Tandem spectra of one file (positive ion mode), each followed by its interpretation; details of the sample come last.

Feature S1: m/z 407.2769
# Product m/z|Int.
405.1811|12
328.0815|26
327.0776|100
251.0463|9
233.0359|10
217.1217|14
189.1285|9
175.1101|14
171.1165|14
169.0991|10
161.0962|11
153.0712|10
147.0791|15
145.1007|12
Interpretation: Small ions: 171.1165 C13H15+. tR 2.1 min.

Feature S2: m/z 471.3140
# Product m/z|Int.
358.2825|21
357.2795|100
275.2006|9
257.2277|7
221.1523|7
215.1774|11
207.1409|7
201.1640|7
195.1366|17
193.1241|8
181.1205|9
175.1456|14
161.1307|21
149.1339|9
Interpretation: Unassigned. tR 1.8 min.

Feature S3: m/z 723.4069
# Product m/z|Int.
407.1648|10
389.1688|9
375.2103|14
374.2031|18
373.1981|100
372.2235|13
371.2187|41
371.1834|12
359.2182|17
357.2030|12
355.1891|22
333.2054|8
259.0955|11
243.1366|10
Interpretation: Best ion formula, uncertain: C40H60NaO10+. tR 1.9 min.

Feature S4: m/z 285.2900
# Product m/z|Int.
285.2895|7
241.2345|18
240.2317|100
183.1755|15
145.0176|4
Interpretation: Losses from the precursor: C2H7N to 240.2317. Tentatively N-[3-(Dimethylamino)propyl]dodecanamide, CCCCCCCCCCCC(=O)NCCCN(C)C or a related isomer (C17H36N2O, [M+H]+). tR 1.1 min.
Ranked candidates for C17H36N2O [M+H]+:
- N-[3-(Dimethylamino)propyl]dodecanamide, CCCCCCCCCCCC(=O)NCCCN(C)C (0.51)
- N-[2-(dimethylamino)ethyl]tridecanamide, CCCCCCCCCCCCC(=O)NCCN(C)C (0.12)
- N-[3-(ethylamino)propyl]dodecanamide, CCCCCCCCCCCC(=O)NCCCNCC (0.11)
- something else (0.26)

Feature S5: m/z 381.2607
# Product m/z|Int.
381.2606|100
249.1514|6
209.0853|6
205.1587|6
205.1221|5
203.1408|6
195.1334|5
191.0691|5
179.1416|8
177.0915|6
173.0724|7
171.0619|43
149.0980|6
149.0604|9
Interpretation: Best ion formula, uncertain: C20H38NaO5+. This scan alone may not settle the call. tR 1.6 min.

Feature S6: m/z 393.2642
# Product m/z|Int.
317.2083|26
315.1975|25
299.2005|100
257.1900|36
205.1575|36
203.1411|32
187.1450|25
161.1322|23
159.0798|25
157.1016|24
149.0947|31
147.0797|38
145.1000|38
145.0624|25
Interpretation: Best ion formula, uncertain: C23H37O5+. tR 2.5 min.
Ranked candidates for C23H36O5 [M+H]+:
- Viprostol, C=CC(O)(CC=CC1C(O)CC(=O)C1CC=CCCCC(=O)OC)CCCC (0.25)
- something else (0.75)

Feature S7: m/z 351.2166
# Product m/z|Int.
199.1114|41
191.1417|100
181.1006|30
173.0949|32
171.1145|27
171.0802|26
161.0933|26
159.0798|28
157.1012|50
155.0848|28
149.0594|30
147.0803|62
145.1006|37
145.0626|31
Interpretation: Likely formula C20H30O5 ([M+H]+, ion C20H31O5+). tR 2.1 min.
Ranked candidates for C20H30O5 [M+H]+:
- CCCCCC(O)C=CC1C=CC(=O)C1C(O)C=CCCCC(=O)O (0.07)
- something else (0.93)

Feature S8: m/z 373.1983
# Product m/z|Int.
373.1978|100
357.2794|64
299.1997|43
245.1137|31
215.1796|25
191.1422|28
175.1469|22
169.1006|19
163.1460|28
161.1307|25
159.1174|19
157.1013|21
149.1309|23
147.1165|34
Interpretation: Likely formula C20H30O5 ([M+Na]+, ion C20H30NaO5+). tR 1.5 min.

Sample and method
Mass spectrometer: maXis
Study design: Synthetic mixtures of acyl esters were made by esterification with fatty acids of different chain lengths and analysed by LC-MS/MS to create reference MS/MS spectra. These spectra support reverse metabolomics searches of public data. No biological comparison is designed.
Sample metadata: run type: standard; material: synthetic acyl ester mixture with fatty acid C20:4; method: LC-MS/MS, maXis Q-ToF, positive mode
Study: Synthetic mixtures of acyl esters
Accession: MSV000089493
